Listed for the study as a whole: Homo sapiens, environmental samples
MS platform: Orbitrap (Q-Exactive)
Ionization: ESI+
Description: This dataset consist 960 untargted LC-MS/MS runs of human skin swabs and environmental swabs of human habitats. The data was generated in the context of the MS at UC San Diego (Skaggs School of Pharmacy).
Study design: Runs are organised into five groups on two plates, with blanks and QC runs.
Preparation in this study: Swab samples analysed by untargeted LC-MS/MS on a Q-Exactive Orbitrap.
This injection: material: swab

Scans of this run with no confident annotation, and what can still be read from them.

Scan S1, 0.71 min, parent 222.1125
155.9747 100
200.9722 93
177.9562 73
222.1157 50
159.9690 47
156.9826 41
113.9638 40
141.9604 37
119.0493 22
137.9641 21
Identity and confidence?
The ion is C12H16NO3+. A better scan would help confirm this. Some main peaks are unassigned, so the spectrum may be mixed.

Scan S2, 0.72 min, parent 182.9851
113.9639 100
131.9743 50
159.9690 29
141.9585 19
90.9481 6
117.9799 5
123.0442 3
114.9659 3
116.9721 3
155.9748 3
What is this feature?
Reads as inorganic or metal-containing ion. (p = 0.80)

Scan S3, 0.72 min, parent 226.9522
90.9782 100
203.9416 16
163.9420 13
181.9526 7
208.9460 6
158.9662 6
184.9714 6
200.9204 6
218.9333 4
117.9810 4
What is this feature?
Reads as inorganic or metal-containing ion. (p = 0.80)
